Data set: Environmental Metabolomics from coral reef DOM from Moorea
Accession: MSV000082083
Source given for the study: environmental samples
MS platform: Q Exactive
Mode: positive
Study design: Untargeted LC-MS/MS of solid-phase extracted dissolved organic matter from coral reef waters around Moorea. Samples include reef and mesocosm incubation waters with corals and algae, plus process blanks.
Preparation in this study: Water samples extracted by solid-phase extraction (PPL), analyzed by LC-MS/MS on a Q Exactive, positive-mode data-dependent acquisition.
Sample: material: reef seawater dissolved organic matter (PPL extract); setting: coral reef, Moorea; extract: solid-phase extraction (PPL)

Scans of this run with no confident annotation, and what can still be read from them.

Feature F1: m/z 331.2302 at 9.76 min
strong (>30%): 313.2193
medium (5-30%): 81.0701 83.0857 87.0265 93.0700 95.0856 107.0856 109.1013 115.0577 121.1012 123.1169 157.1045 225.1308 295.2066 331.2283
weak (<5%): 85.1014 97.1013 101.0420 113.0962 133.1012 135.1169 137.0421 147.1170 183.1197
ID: Ion C18H35O3S+, likely [M+H]+ of C18H34O3S; structure open.
Peaks: m/z 81.0701 C6H9+; m/z 83.0857 C6H11+; m/z 87.0265 C4H7S+; m/z 93.0700 C7H9+; m/z 95.0856 C7H11+; m/z 107.0856 C8H11+; m/z 109.1013 C8H13+; m/z 113.0962 C7H13O+; m/z 115.0577 C6H11S+; m/z 121.1012 C9H13+; m/z 123.1169 C9H15+; m/z 133.1012 C10H13+; m/z 157.1045 C9H17S+; m/z 313.2193 C18H33O2S+ (H2O lost); m/z 331.2283 precursor
Structure candidates for C18H34O3S [M+H]+, most likely first: 7% O=C(O)CCCCCCCC1CCC(CCCCCCO)S1 (in silico); 4% 8-[3-[(2R)-2-hydroxyoctyl]thiiran-2-yl]octanoic acid, CCCCCCC(O)CC1SC1CCCCCCCC(=O)O; 89% other

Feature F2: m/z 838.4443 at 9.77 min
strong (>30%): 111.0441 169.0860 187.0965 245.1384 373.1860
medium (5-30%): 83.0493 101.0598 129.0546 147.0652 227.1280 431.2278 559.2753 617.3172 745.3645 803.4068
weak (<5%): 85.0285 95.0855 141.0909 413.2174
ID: Ion C39H68NO18+, likely [M+NH4]+ of C39H64O18; structure open.
Peaks: m/z 83.0493 C5H7O+; m/z 101.0598 C5H9O2+; m/z 111.0441 C6H7O2+; m/z 129.0546 C6H9O3+; m/z 147.0652 C6H11O4+; m/z 169.0860 C9H13O3+; m/z 187.0965 C9H15O4+; m/z 227.1280 C12H19O4+; m/z 245.1384 C12H21O5+; m/z 373.1860 C18H29O8+; m/z 431.2278 C21H35O9+; m/z 559.2753 C27H43O12+; m/z 617.3172 C30H49O13+; m/z 745.3645 C36H57O16+ (C3H11NO2 lost); m/z 803.4068 C39H63O17+ (H2O + NH3 lost)

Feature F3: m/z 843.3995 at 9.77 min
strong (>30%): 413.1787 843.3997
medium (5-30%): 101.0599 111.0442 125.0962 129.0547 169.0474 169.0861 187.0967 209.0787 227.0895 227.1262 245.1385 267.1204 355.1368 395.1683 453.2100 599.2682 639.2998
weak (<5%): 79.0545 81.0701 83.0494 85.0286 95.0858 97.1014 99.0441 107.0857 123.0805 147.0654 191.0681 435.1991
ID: Best ion formula, uncertain: C39H64NaO18+.
Peaks: m/z 83.0494 C5H7O+; m/z 97.1014 C7H13+; m/z 99.0441 C5H7O2+; m/z 101.0599 C5H9O2+; m/z 107.0857 C8H11+; m/z 111.0442 C6H7O2+; m/z 125.0962 C8H13O+; m/z 129.0547 C6H9O3+; m/z 147.0654 C6H11O4+; m/z 169.0474 C6H10NaO4+; m/z 169.0861 C9H13O3+; m/z 187.0967 C9H15O4+; m/z 191.0681 C9H12NaO3+; m/z 209.0787 C9H14NaO4+; m/z 227.0895 C9H16NaO5+; m/z 227.1262 C10H20NaO4+; m/z 245.1385 C12H21O5+; m/z 267.1204 C12H20NaO5+; m/z 355.1368 C15H24NaO8+; m/z 395.1683 C18H28NaO8+; m/z 413.1787 C18H30NaO9+; m/z 435.1991 C21H32NaO8+; m/z 453.2100 C21H34NaO9+; m/z 843.3997 precursor

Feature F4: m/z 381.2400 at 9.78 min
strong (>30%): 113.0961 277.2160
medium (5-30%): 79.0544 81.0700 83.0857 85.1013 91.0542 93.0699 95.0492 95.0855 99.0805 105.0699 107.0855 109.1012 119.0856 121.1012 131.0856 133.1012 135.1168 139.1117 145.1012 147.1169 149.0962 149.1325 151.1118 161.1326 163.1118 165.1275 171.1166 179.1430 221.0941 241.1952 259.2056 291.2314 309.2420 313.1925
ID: Small ions: 171.1166 C13H15+, 165.1275 C11H17O+, 163.1118 C11H15O+, 161.1326 C12H17+, 151.1118 C10H15O+, 149.1325 C11H17+, 149.0962 C10H13O+, 147.1169 C11H15+, 145.1012 C11H13+, 139.1117 C9H15O+, 135.1168 C10H15+, 133.1012 C10H13+, 131.0856 C10H11+, 121.1012 C9H13+, 119.0856 C9H11+, 113.0961 C7H13O+, 109.1012 C8H13+, 107.0855 C8H11+, 105.0699 C8H9+, 99.0805 C6H11O+, 95.0855 C7H11+, 95.0492 C6H7O+, 93.0699 C7H9+, 91.0542 C7H7+, 85.1013 C6H13+, 83.0857 C6H11+, 81.0700 C6H9+, 79.0544 C6H7+. Candidate ion formulas, none certain: C23H34NaO3+ (score 0.18, explains 100%). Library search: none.

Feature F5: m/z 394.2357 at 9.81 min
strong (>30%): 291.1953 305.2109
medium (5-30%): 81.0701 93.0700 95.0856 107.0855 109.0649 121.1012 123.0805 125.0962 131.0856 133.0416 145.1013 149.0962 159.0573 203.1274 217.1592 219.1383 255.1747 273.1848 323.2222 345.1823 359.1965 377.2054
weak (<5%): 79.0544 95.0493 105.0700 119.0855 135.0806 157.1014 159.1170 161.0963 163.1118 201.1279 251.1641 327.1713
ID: Best ion formula, uncertain: C19H37ClNO5+.
Peaks: m/z 79.0544 C6H7+; m/z 81.0701 C6H9+; m/z 93.0700 C7H9+; m/z 95.0493 C6H7O+; m/z 95.0856 C7H11+; m/z 107.0855 C8H11+; m/z 109.0649 C7H9O+; m/z 119.0855 C9H11+; m/z 121.1012 C9H13+; m/z 123.0805 C8H11O+; m/z 125.0962 C8H13O+; m/z 131.0856 C10H11+; m/z 133.0416 C6H10ClO+; m/z 145.1013 C11H13+; m/z 149.0962 C10H13O+; m/z 157.1014 C12H13+; m/z 159.0573 C8H12ClO+; m/z 159.1170 C12H15+; m/z 161.0963 C11H13O+; m/z 163.1118 C11H15O+; m/z 201.1279 C14H17O+; m/z 203.1274 C10H19O4+; m/z 345.1823 C18H30ClO4+ (CH7NO lost)

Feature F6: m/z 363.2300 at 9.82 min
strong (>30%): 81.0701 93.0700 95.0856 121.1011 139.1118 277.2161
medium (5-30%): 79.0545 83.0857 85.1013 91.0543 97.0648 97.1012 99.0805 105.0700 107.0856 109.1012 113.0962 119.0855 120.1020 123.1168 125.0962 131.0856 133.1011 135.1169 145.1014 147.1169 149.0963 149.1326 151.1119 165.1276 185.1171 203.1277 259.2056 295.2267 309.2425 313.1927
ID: Small ions: 165.1276 C11H17O+, 151.1119 C10H15O+, 149.1326 C11H17+, 149.0963 C10H13O+, 147.1169 C11H15+, 145.1014 C11H13+, 139.1118 C9H15O+, 135.1169 C10H15+, 133.1011 C10H13+, 131.0856 C10H11+, 125.0962 C8H13O+, 123.1168 C9H15+, 121.1011 C9H13+, 120.1020 C5H14NO2+, 119.0855 C9H11+, 113.0962 C7H13O+, 109.1012 C8H13+, 107.0856 C8H11+, 105.0700 C8H9+, 99.0805 C6H11O+, 97.1012 C7H13+, 97.0648 C6H9O+, 95.0856 C7H11+, 93.0700 C7H9+, 91.0543 C7H7+, 85.1013 C6H13+, 83.0857 C6H11+, 81.0701 C6H9+, 79.0545 C6H7+. Candidate ion formulas, none certain: C18H36O5P+ (score 0.27, explains 96%). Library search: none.

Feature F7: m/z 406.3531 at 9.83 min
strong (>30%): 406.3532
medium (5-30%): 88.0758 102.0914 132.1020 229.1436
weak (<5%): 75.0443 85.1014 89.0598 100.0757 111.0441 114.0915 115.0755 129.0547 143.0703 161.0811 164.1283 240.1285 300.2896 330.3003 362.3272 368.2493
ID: Ion C22H48NO5+, likely [M]+ of C22H48NO5; structure open.
Peaks: m/z 75.0443 C3H7O2+; m/z 85.1014 C6H13+; m/z 88.0758 C4H10NO+; m/z 100.0757 C5H10NO+; m/z 102.0914 C5H12NO+; m/z 111.0441 C6H7O2+; m/z 114.0915 C6H12NO+; m/z 115.0755 C6H11O2+; m/z 129.0547 C6H9O3+; m/z 132.1020 C6H14NO2+; m/z 143.0703 C7H11O3+; m/z 161.0811 C7H13O4+; m/z 164.1283 C7H18NO3+; m/z 300.2896 C18H38NO2+; m/z 330.3003 C19H40NO3+ (C3H8O2 lost); m/z 362.3272 C20H44NO4+ (C2H4O lost); m/z 406.3532 precursor

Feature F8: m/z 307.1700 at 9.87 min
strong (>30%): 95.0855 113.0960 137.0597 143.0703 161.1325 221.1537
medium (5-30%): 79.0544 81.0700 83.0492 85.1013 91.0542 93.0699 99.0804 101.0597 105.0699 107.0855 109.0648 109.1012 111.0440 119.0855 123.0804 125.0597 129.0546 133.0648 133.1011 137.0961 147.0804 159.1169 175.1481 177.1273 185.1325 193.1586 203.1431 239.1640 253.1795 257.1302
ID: Small ions: 161.1325 C12H17+, 159.1169 C12H15+, 143.0703 C7H11O3+, 137.0961 C9H13O+, 133.1011 C10H13+, 129.0546 C6H9O3+, 125.0597 C7H9O2+, 123.0804 C8H11O+, 119.0855 C9H11+, 113.0960 C7H13O+, 111.0440 C6H7O2+, 109.1012 C8H13+, 109.0648 C7H9O+, 107.0855 C8H11+, 105.0699 C8H9+, 101.0597 C5H9O2+, 99.0804 C6H11O+, 95.0855 C7H11+, 93.0699 C7H9+, 91.0542 C7H7+, 85.1013 C6H13+, 83.0492 C5H7O+, 81.0700 C6H9+, 79.0544 C6H7+. Candidate ion formulas, none certain: C21H23O2+ (score 0.46, explains 91%). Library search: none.

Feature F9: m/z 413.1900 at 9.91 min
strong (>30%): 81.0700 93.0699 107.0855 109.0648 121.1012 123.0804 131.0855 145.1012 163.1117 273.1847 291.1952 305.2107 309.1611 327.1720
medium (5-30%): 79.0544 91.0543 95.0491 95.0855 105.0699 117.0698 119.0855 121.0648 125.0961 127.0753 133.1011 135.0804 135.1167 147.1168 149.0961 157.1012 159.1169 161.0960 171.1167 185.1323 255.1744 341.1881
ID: Small ions: 171.1167 C13H15+, 163.1117 C11H15O+, 159.1169 C12H15+, 157.1012 C12H13+, 149.0961 C10H13O+, 147.1168 C11H15+, 145.1012 C11H13+, 135.1167 C10H15+, 135.0804 C9H11O+, 133.1011 C10H13+, 131.0855 C10H11+, 127.0753 C7H11O2+, 125.0961 C8H13O+, 123.0804 C8H11O+, 121.1012 C9H13+, 121.0648 C8H9O+, 119.0855 C9H11+, 117.0698 C9H9+, 109.0648 C7H9O+, 107.0855 C8H11+, 105.0699 C8H9+, 95.0855 C7H11+, 95.0491 C6H7O+, 93.0699 C7H9+, 91.0543 C7H7+, 81.0700 C6H9+, 79.0544 C6H7+. Possible markers: 91.0543 (benzyl or tropylium). No formula scored well. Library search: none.

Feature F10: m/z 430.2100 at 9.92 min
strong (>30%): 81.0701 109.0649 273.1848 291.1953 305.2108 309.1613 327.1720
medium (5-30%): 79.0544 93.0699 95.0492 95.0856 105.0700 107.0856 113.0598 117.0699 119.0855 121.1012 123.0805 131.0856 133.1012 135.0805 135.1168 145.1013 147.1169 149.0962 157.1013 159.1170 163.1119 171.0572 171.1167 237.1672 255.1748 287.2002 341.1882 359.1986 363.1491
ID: Small ions: 171.1167 C13H15+, 163.1119 C11H15O+, 159.1170 C12H15+, 157.1013 C12H13+, 149.0962 C10H13O+, 147.1169 C11H15+, 145.1013 C11H13+, 135.1168 C10H15+, 135.0805 C9H11O+, 133.1012 C10H13+, 131.0856 C10H11+, 123.0805 C8H11O+, 121.1012 C9H13+, 119.0855 C9H11+, 117.0699 C9H9+, 113.0598 C6H9O2+, 109.0649 C7H9O+, 107.0856 C8H11+, 105.0700 C8H9+, 95.0856 C7H11+, 95.0492 C6H7O+, 93.0699 C7H9+, 81.0701 C6H9+, 79.0544 C6H7+. Candidate ion formulas, none certain: C24H29N3NaO3+ (score 0.18, explains 96%). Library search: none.

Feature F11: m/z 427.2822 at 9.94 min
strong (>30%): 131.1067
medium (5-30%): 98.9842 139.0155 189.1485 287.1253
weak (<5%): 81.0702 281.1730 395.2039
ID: Best ion formula, uncertain: C22H44KO5+. Another ion of the same compound would help confirm this.
Peaks: m/z 98.9842 C2H4KO2+; m/z 131.1067 C7H15O2+; m/z 139.0155 C5H8KO2+; m/z 189.1485 C10H21O3+; m/z 287.1253 C12H24KO5+

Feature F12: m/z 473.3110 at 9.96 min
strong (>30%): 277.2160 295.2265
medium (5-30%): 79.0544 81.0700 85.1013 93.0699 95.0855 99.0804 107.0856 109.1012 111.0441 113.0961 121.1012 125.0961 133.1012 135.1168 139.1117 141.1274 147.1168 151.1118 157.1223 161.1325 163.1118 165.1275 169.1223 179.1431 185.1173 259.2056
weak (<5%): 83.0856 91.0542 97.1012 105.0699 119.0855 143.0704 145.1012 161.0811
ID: Candidate ion formulas, none certain: C25H45O8+ (score 0.86, explains 100%). The first would be C25H44O8 as [M+H]+. If C25H45O8+: peaks explained: 295.2265 C18H31O3+, 277.2160 C18H29O2+, 259.2056 C18H27O+, 185.1173 C10H17O3+, 179.1431 C12H19O+, 169.1223 C10H17O2+, 165.1275 C11H17O+, 163.1118 C11H15O+, 161.1325 C12H17+, 161.0811 C7H13O4+, 157.1223 C9H17O2+, 151.1118 C10H15O+, 147.1168 C11H15+, 141.1274 C9H17O+, 139.1117 C9H15O+, 135.1168 C10H15+, 133.1012 C10H13+, 125.0961 C8H13O+, 121.1012 C9H13+, 119.0855 C9H11+, 113.0961 C7H13O+, 111.0441 C6H7O2+, 109.1012 C8H13+, 107.0856 C8H11+, 105.0699 C8H9+, 99.0804 C6H11O+, 97.1012 C7H13+, 95.0855 C7H11+, 93.0699 C7H9+, 85.1013 C6H13+, 83.0856 C6H11+, 81.0700 C6H9+, 79.0544 C6H7+. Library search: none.

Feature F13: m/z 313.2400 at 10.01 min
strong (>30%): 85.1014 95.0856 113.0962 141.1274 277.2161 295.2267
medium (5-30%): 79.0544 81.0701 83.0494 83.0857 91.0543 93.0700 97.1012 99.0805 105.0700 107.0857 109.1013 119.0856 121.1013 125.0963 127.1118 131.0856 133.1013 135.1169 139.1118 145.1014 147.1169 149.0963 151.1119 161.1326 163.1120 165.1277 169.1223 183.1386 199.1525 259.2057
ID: Small ions: 135.1169 C10H15+, 121.1013 C9H13+, 113.0962 C7H13O+, 109.1013 C8H13+, 107.0857 C8H11+, 105.0700 C8H9+, 99.0805 C6H11O+, 97.1012 C7H13+, 95.0856 C7H11+, 93.0700 C7H9+, 91.0543 C7H7+, 85.1014 C6H13+, 83.0857 C6H11+, 83.0494 C5H7O+, 81.0701 C6H9+, 79.0544 C6H7+. No formula scored well. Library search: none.

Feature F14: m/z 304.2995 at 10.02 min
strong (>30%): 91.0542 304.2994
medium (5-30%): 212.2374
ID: [M]+ of C21H38N: Benzododecinium, CCCCCCCCCCCC[N+](C)(C)Cc1ccccc1, or an isomer much like it. Likely class: Benzene and substituted derivatives.
Peaks: m/z 91.0542 C7H7+; m/z 212.2374 C14H30N+ (C7H8 lost); m/z 304.2994 precursor
Structure candidates for C21H38N [M]+, most likely first: 97% Benzododecinium, CCCCCCCCCCCC[N+](C)(C)Cc1ccccc1; 3% other

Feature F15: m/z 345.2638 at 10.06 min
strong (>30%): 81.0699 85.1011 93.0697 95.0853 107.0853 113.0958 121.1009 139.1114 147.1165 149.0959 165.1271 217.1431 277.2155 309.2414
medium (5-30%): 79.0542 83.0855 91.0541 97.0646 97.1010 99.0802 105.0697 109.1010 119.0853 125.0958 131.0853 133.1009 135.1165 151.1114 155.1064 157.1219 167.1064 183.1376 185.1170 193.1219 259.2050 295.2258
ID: Tentatively the lipid FA 18:1;O3 methyl ester (C19H36O5, [M+H]+).
Peaks: m/z 79.0542 C6H7+; m/z 81.0699 C6H9+; m/z 83.0855 C6H11+; m/z 85.1011 C6H13+; m/z 91.0541 C7H7+; m/z 93.0697 C7H9+; m/z 95.0853 C7H11+; m/z 97.0646 C6H9O+; m/z 97.1010 C7H13+; m/z 99.0802 C6H11O+; m/z 105.0697 C8H9+; m/z 107.0853 C8H11+; m/z 109.1010 C8H13+; m/z 113.0958 C7H13O+; m/z 119.0853 C9H11+; m/z 121.1009 C9H13+; m/z 125.0958 C8H13O+; m/z 131.0853 C10H11+; m/z 133.1009 C10H13+; m/z 135.1165 C10H15+; m/z 139.1114 C9H15O+; m/z 147.1165 C11H15+; m/z 149.0959 C10H13O+; m/z 151.1114 C10H15O+; m/z 155.1064 C9H15O2+; m/z 157.1219 C9H17O2+; m/z 165.1271 C11H17O+; m/z 167.1064 C10H15O2+; m/z 183.1376 C11H19O2+; m/z 185.1170 C10H17O3+; m/z 217.1431 C11H21O4+; m/z 259.2050 C18H27O+ (CH10O4 lost); m/z 277.2155 C18H29O2+ (CH8O3 lost)

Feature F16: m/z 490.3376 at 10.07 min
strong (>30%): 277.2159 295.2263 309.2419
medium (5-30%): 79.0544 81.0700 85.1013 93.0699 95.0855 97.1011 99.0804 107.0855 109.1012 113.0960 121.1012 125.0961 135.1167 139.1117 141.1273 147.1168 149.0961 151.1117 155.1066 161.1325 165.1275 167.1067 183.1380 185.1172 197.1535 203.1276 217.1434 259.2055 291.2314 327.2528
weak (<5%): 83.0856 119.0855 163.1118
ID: Small ions: 165.1275 C11H17O+, 161.1325 C12H17+, 155.1066 C9H15O2+, 151.1117 C10H15O+, 149.0961 C10H13O+, 147.1168 C11H15+, 141.1273 C9H17O+, 139.1117 C9H15O+, 135.1167 C10H15+, 125.0961 C8H13O+, 121.1012 C9H13+, 113.0960 C7H13O+, 109.1012 C8H13+, 107.0855 C8H11+, 99.0804 C6H11O+, 97.1011 C7H13+, 95.0855 C7H11+, 93.0699 C7H9+, 85.1013 C6H13+, 81.0700 C6H9+, 79.0544 C6H7+. No formula scored well. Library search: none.
